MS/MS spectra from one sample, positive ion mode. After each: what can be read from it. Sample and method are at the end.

{"title": 1, "parent_mz": 297.2065, "charge_state": "1+", "mz_array": [81.070, 93.070, 95.086, 97.065, 99.044, 107.086, 109.065, 109.101, 111.080, 113.060, 121.065, 121.101, 123.080, 123.117, 125.096, 139.075, 141.055, 167.071], "intensity_array": [507, 409, 679, 309, 320, 404, 518, 528, 430, 279, 307, 491, 477, 342, 302, 1000, 469, 450], "annotation": ["C6H9+", "C7H9+", "C7H11+", "C6H9O+", "C5H7O2+", "C8H11+", "C7H9O+", "C8H13+", "C7H11O+", "C6H9O2+", "C8H9O+", "", "", "C9H15+", "C8H13O+", "C8H11O2+", "C7H9O3+", "C9H11O3+"]}
-> Composition C17H29O4+; not identified further. This scan alone may not settle the call. RT 608 s.

{"title": 2, "parent_mz": 442.3171, "mz_array": [81.070, 85.065, 93.070, 95.086, 97.065, 105.070, 107.086, 109.065, 111.081, 123.081, 125.096, 133.101, 151.112, 189.128, 207.138, 209.154, 225.149, 393.265], "intensity_array": [157, 188, 1000, 227, 222, 187, 295, 211, 471, 196, 194, 979, 859, 174, 764, 244, 504, 265], "annotation": ["C6H9+", "C5H9O+", "C7H9+", "C7H11+", "C6H9O+", "C8H9+", "C8H11+", "C7H9O+", "C7H11O+", "", "C8H13O+", "", "C10H15O+", "C13H17O+", "C13H19O2+", "C13H21O2+", "C13H21O3+", ""]}
-> C24H44NO6+; most likely C24H40O6 as [M+NH4]+. No structure assigned. RT 617 s.

{"title": 3, "parent_mz": 317.2692, "mz_array": [81.070, 93.070, 95.086, 107.086, 109.065, 109.101, 119.086, 133.101, 145.101, 149.096, 161.096, 189.127, 197.133, 211.206, 215.143, 253.195, 271.206, 299.200], "intensity_array": [345, 320, 463, 323, 328, 362, 328, 301, 298, 358, 299, 337, 340, 592, 463, 393, 1000, 631], "annotation": ["C6H9+", "C7H9+", "C7H11+", "C8H11+", "C7H9O+", "C8H13+", "C9H11+", "", "C11H13+", "C10H13O+", "", "", "", "C14H27O+", "", "", "", ""]}
-> Tentative composition C18H37O4+. Another ion of the same compound would help confirm this. RT 617 s.

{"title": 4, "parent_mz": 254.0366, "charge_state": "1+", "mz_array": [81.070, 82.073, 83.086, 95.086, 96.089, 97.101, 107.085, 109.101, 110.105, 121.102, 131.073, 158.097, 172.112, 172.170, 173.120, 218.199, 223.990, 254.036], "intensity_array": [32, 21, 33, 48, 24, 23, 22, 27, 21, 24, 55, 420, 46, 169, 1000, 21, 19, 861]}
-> Not annotated. RT 631 s.

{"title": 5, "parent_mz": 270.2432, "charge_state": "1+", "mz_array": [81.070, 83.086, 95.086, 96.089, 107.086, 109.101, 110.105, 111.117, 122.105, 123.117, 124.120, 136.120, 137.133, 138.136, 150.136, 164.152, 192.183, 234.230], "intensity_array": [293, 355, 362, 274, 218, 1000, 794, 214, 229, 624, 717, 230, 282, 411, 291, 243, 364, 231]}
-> Composition C16H32NO2+; not identified further. RT 632 s.

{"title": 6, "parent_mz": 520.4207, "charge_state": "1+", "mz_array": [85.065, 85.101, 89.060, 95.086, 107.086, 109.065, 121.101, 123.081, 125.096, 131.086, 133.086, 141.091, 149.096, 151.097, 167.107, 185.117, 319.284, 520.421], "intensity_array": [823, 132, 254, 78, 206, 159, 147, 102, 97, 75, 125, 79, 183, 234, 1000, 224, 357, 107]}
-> Candidate ion formulas, none certain: C28H58NO7+ 0.65. Top candidate: [M+NH4]+ of C28H54O7. Under C28H58NO7+: fragment formulas: 319.284 C18H39O4+, 185.117 C10H17O3+, 167.107 C10H15O2+, 151.097 C6H15O4+, 149.096 C10H13O+, 141.091 C8H13O2+, 131.086 C10H11+, 125.096 C8H13O+, 109.065 C7H9O+, 107.086 C8H11+, 95.086 C7H11+, 85.101 C6H13+, 85.065 C5H9O+. RT 670 s.

{"title": 7, "parent_mz": 450.3792, "charge_state": "1+", "mz_array": [85.101, 87.044, 89.060, 95.086, 97.065, 111.117, 115.075, 123.117, 133.086, 141.128, 149.023, 151.097, 167.107, 175.097, 177.112, 195.122, 257.247, 363.311], "intensity_array": [337, 333, 1000, 107, 108, 122, 412, 113, 394, 167, 133, 129, 112, 160, 175, 459, 99, 597], "annotation": ["C6H13+", "C4H7O2+", "", "C7H11+", "C6H9O+", "C8H15+", "C6H11O2+", "C9H15+", "", "C9H17O+", "", "C6H15O4+", "C10H15O2+", "C8H15O4+", "", "C8H19O5+", "C16H33O2+", "C20H43O5+ (C4H9NO lost)"]}
-> Tentative composition C24H52NO6+. RT 671 s.

{"title": 8, "parent_mz": 788.6091, "charge_state": "1+", "mz_array": [85.065, 89.060, 95.049, 97.101, 99.044, 101.096, 105.070, 109.065, 115.075, 115.112, 117.091, 125.096, 133.101, 159.138, 173.154, 175.133, 231.195, 233.175], "intensity_array": [30, 33, 25, 47, 33, 96, 27, 31, 54, 660, 390, 29, 32, 32, 1000, 62, 82, 34], "annotation": ["", "", "", "C7H13+", "", "C6H13O+", "", "", "C6H11O2+", "C7H15O+", "C6H13O2+", "", "", "", "C10H21O2+", "C9H19O3+", "C13H27O3+", ""]}
-> C40H86NO13+; most likely C40H82O13 as [M+NH4]+. No structure assigned. RT 679 s.
Ranked candidates for C40H82O13 [M+NH4]+: CCCCOCC(C)OCC(C)OCC(C)OCC(C)OCC(C)OCC(C)OCC(C)OCC(C)OCC(C)OCC(C)OCC(C)OCC(C)O: 49%; CCCCOC(C)COC(C)COC(C)COC(C)COC(C)COC(C)COC(C)COC(C)COC(C)COC(C)COC(C)COC(C)CO: 15%; none of these: 36%

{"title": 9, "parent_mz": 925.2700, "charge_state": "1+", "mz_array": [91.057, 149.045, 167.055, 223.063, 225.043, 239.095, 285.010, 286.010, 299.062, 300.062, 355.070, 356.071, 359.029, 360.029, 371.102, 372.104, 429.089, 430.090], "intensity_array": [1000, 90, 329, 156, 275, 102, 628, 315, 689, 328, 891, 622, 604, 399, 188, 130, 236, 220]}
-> Likely siloxane background ion. RT 684 s.

{"title": 10, "parent_mz": 566.4628, "charge_state": "1+", "mz_array": [85.101, 87.044, 89.060, 95.086, 99.044, 107.086, 109.101, 111.080, 115.076, 117.091, 123.080, 125.096, 137.096, 143.070, 173.117, 251.163, 257.247, 499.341], "intensity_array": [271, 381, 1000, 165, 840, 147, 287, 232, 147, 184, 200, 157, 147, 223, 233, 167, 224, 164], "annotation": ["C6H13+", "C4H7O2+", "", "C7H11+", "C5H7O2+", "C8H11+", "C8H13+", "C7H11O+", "C6H11O2+", "C6H13O2+", "", "C8H13O+", "C9H13O+", "C7H11O3+", "C9H17O3+", "", "C16H33O2+", ""]}
-> C30H64NO8+; most likely C30H60O8 as [M+NH4]+. No structure assigned. This scan alone may not settle the call. RT 685 s.

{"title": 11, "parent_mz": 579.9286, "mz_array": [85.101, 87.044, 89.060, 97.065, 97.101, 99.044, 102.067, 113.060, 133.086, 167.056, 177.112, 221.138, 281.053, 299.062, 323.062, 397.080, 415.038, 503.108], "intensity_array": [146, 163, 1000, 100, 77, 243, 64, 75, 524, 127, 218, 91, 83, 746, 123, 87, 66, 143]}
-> Fragments with one fitting formula: 113.060 C6H9O2+, 99.044 C5H7O2+, 97.101 C7H13+, 97.065 C6H9O+, 89.060 C4H9O2+, 87.044 C4H7O2+, 85.101 C6H13+. RT 703 s.

{"title": 12, "parent_mz": 419.3730, "charge_state": "1+", "mz_array": [82.042, 83.086, 85.101, 89.060, 90.063, 95.085, 97.101, 107.070, 111.117, 123.042, 123.081, 133.086, 151.074, 151.097, 177.112, 195.123, 197.078, 376.351], "intensity_array": [20, 32, 205, 1000, 23, 22, 28, 85, 26, 30, 20, 336, 24, 117, 50, 178, 27, 23], "annotation": ["", "", "C6H13+", "", "", "", "", "C4H11O3+", "", "", "", "", "", "C6H15O4+", "", "C8H19O5+", "", ""]}
-> Likely 2-[2-[2-(2-hexadecoxyethoxy)ethoxy]ethoxy]ethanol, CCCCCCCCCCCCCCCCOCCOCCOCCOCCO or a close isomer (C24H50O5, [M+H]+). RT 717 s.
Ranked candidates for C24H50O5 [M+H]+: 2-[2-[2-(2-hexadecoxyethoxy)ethoxy]ethoxy]ethanol, CCCCCCCCCCCCCCCCOCCOCCOCCOCCO: 76%; none of these: 24%

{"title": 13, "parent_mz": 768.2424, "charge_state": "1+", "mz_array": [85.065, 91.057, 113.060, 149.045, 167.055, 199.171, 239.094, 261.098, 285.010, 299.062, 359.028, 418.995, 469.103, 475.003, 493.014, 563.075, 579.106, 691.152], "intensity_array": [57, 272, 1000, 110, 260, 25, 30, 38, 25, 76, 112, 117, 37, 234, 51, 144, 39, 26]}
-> Fragments with one fitting formula: 113.060 C6H9O2+, 85.065 C5H9O+. RT 730 s.

{"title": 14, "parent_mz": 1020.7769, "charge_state": "1+", "mz_array": [97.101, 101.096, 115.076, 115.112, 117.091, 173.154, 175.133, 231.196, 233.175, 303.698, 345.904, 536.945, 592.347, 657.477], "intensity_array": [37, 90, 46, 582, 338, 1000, 79, 72, 35, 27, 27, 30, 29, 28], "annotation": ["", "C6H13O+", "C6H11O2+", "C7H15O+", "C6H13O2+", "C10H21O2+", "C9H19O3+", "C13H27O3+", "", "", "", "", "", ""]}
-> Tentative composition C52H110NO17+. RT 732 s.
Ranked candidates for C52H106O17 [M+NH4]+: CCCCOCC(C)OCC(C)OCC(C)OCC(C)OCC(C)OCC(C)OCC(C)OCC(C)OCC(C)OCC(C)OCC(C)OCC(C)OCC(C)OCC(C)OCC(C)OCC(C)O: 48%; none of these: 52%

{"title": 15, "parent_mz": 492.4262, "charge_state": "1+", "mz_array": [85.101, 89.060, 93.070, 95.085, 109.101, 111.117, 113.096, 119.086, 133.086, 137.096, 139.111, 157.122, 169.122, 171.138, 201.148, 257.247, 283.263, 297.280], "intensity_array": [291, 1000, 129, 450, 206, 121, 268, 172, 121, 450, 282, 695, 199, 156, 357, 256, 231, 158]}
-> Candidate ion formulas, none certain: C27H58NO6+ 0.61. Top candidate: [M+NH4]+ of C27H54O6. Under C27H58NO6+: peaks explained: 257.247 C16H33O2+, 201.148 C11H21O3+, 171.138 C10H19O2+, 169.122 C10H17O2+, 157.122 C9H17O2+, 139.111 C9H15O+, 137.096 C9H13O+, 119.086 C9H11+, 113.096 C7H13O+, 111.117 C8H15+, 109.101 C8H13+, 95.085 C7H11+, 93.070 C7H9+, 85.101 C6H13+. RT 732 s.

{"title": 16, "parent_mz": 550.4680, "charge_state": "1+", "mz_array": [85.101, 87.044, 89.060, 91.054, 93.070, 95.086, 97.101, 119.086, 121.101, 125.096, 133.086, 136.112, 137.096, 151.112, 168.138, 183.138, 301.273, 319.283], "intensity_array": [53, 27, 49, 115, 50, 20, 17, 1000, 20, 70, 27, 70, 46, 228, 52, 29, 21, 25], "annotation": ["C6H13+", "", "", "C7H7+", "C7H9+", "", "", "C9H11+", "", "C8H13O+", "", "", "C9H13O+", "C10H15O+", "C10H18NO+", "", "", ""]}
-> Tentative composition C30H64NO7+. This spectrum alone may not be enough to confirm it. RT 733 s.
Ranked candidates for C30H60O7 [M+NH4]+: CCCCCCCCC=CCCCCCCCCOCCOCCOCCOCCOCCOCCO: 35%; none of these: 65%

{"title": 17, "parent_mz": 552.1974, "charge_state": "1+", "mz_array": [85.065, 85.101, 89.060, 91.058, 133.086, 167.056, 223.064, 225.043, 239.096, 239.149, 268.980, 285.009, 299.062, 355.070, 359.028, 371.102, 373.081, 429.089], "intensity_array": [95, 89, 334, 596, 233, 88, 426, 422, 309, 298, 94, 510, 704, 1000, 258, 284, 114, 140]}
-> Likely siloxane background ion. RT 742 s.

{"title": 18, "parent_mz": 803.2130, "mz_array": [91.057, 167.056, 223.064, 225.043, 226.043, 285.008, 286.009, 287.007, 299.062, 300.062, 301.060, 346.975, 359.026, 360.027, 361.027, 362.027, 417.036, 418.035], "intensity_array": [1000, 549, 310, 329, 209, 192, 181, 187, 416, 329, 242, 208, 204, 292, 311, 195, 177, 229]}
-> No annotation. RT 743 s.

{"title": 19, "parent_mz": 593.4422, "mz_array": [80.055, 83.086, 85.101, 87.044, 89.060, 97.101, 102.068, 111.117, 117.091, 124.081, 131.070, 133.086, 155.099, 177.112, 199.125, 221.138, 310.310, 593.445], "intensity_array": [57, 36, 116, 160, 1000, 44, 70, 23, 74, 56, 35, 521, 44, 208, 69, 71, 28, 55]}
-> Candidate ion formulas, none certain: C35H61O7+ 0.79. Top candidate: [M+H]+ of C35H60O7. Under C35H61O7+: peaks explained: 117.091 C6H13O2+, 97.101 C7H13+, 87.044 C4H7O2+, 85.101 C6H13+. RT 747 s.

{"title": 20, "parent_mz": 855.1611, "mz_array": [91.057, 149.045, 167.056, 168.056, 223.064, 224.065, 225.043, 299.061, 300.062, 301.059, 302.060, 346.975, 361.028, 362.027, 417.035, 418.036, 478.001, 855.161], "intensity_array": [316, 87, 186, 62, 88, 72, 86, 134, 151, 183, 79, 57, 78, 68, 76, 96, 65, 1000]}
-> Fragments with one fitting formula: 149.045 C5H9O5+. RT 751 s.

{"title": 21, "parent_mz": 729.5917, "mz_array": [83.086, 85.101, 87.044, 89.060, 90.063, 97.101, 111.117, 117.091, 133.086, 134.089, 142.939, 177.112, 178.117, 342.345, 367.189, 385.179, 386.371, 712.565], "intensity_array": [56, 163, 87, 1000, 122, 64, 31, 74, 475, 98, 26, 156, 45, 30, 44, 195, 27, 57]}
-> C38H82NO11+; most likely C38H78O11 as [M+NH4]+. No structure assigned. Likely class: Organooxygen compounds. What was isolated is the M+1 isotope of that ion. RT 755 s.

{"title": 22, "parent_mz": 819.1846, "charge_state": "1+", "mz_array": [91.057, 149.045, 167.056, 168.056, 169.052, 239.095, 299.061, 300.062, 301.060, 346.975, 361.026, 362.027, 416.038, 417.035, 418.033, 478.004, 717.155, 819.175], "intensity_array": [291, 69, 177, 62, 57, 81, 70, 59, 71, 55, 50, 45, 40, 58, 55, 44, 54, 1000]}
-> Fragments with one fitting formula: 168.056 C10H6N3+, 149.045 C5H9O5+. RT 762 s.

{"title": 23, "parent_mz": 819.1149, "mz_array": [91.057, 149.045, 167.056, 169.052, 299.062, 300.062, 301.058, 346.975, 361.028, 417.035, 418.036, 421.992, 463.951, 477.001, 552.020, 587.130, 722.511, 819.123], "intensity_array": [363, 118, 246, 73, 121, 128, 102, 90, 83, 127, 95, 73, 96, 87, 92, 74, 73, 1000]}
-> Unknown. RT 763 s.

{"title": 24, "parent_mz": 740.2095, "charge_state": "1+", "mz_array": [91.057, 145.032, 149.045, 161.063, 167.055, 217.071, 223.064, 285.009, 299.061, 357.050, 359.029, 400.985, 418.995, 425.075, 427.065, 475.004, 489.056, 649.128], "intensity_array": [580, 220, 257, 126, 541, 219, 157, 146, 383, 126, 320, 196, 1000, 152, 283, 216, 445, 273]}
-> Likely siloxane background ion. RT 766 s.

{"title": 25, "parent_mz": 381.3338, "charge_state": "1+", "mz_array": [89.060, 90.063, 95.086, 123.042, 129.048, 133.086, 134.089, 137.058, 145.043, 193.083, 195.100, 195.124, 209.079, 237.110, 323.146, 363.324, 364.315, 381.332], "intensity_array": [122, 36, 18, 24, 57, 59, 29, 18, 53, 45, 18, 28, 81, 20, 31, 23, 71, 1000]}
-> Composition C22H46NaO3+; not identified further. Another ion of the same compound would help confirm this. RT 769 s.

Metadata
Source given for the study: environmental samples
Acquired on: Q Exactive
Preparation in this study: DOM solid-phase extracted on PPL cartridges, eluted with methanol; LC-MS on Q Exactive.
Sample: extract: PPL solid-phase extraction, methanol; setting: water depth 12 m; material: seawater dissolved organic matter (PPL extract)
Title: DOM - Patagonia Fjord
Tags: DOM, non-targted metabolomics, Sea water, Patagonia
